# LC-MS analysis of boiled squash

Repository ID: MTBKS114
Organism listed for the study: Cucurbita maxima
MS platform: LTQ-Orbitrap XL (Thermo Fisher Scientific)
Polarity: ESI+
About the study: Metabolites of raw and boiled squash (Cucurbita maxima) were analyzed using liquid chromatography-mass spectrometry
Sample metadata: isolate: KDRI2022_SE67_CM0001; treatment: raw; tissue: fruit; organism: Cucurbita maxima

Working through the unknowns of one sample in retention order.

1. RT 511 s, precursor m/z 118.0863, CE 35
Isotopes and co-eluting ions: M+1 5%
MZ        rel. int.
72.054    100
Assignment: Tentative composition C5H12NO2+. This scan alone may not settle the call. Some main peaks are unassigned, so the spectrum may be mixed.

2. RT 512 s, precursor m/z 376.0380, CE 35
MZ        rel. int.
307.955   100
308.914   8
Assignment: Composition C15H17Cl3N3O2+; not identified further. This scan alone may not settle the call. Some main peaks are unassigned, so the spectrum may be mixed.

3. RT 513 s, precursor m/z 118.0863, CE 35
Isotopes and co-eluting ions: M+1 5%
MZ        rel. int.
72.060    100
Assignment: Tentative composition C5H12NO2+. This scan alone may not settle the call. Some main peaks are unassigned, so the spectrum may be mixed.

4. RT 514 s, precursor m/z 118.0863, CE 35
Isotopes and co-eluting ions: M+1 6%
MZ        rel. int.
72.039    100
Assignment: Tentative composition C5H12NO2+. This scan alone may not settle the call. Some main peaks are unassigned, so the spectrum may be mixed.

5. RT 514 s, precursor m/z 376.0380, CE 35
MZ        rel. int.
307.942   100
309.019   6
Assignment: Composition C15H17Cl3N3O2+; not identified further. This scan alone may not settle the call. Some main peaks are unassigned, so the spectrum may be mixed.

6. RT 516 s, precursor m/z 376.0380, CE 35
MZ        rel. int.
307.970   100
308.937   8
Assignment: Tentatively Prochloraz, CCCN(CCOc1c(Cl)cc(Cl)cc1Cl)C(=O)n1ccnc1 (C15H16Cl3N3O2, [M+H]+). This scan alone may not settle the call. Estimated probability 0.69.
Chance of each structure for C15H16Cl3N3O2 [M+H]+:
- 69% Prochloraz, CCCN(CCOc1c(Cl)cc(Cl)cc1Cl)C(=O)n1ccnc1
- 31% something else

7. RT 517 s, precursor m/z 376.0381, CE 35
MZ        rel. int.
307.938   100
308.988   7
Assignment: Composition C15H17Cl3N3O2+; not identified further. This scan alone may not settle the call. Some main peaks are unassigned, so the spectrum may be mixed.

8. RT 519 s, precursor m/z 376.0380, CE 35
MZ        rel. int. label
307.990   100
309.021   5         C13H16Cl3O2+
Assignment: [M+H]+ of C15H16Cl3N3O2; a weak lead is Prochloraz, CCCN(CCOc1c(Cl)cc(Cl)cc1Cl)C(=O)n1ccnc1 or something close to it. Estimated probability 0.61.
Chance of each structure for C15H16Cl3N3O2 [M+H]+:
- 47% Prochloraz, CCCN(CCOc1c(Cl)cc(Cl)cc1Cl)C(=O)n1ccnc1
- 53% something else

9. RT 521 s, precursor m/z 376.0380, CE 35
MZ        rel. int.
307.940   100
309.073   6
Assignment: Composition C15H17Cl3N3O2+; not identified further. This scan alone may not settle the call. Some main peaks are unassigned, so the spectrum may be mixed.

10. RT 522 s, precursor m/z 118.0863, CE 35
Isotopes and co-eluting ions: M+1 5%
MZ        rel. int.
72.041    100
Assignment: Tentative composition C5H12NO2+. Some main peaks are unassigned, so the spectrum may be mixed.

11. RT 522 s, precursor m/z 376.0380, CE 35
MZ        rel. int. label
307.999   100       C12H13Cl3NO2+
309.031   6         C12H16Cl3N2O+
Assignment: [M+H]+ of C15H16Cl3N3O2: Prochloraz, CCCN(CCOc1c(Cl)cc(Cl)cc1Cl)C(=O)n1ccnc1, or an isomer much like it. Estimated probability 1.00.
Chance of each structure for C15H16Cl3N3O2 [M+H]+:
- 37% Prochloraz, CCCN(CCOc1c(Cl)cc(Cl)cc1Cl)C(=O)n1ccnc1
- 63% something else

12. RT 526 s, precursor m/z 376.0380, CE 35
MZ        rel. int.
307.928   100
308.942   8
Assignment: Composition C15H17Cl3N3O2+; not identified further. This scan alone may not settle the call. Some main peaks are unassigned, so the spectrum may be mixed.

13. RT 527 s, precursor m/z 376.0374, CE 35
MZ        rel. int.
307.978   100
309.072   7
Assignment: Composition C15H17Cl3N3O2+; not identified further. This scan alone may not settle the call.

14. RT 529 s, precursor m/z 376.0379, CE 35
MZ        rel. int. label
307.976   100       C10H9Cl3N3O2+
308.916   7
Assignment: Tentatively Prochloraz, CCCN(CCOc1c(Cl)cc(Cl)cc1Cl)C(=O)n1ccnc1 (C15H16Cl3N3O2, [M+H]+). This scan alone may not settle the call. Estimated probability 0.69.
Chance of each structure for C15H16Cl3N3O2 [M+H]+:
- 69% Prochloraz, CCCN(CCOc1c(Cl)cc(Cl)cc1Cl)C(=O)n1ccnc1
- 31% something else

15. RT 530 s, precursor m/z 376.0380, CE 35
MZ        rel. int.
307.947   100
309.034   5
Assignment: Composition C15H17Cl3N3O2+; not identified further. This scan alone may not settle the call. Some main peaks are unassigned, so the spectrum may be mixed.
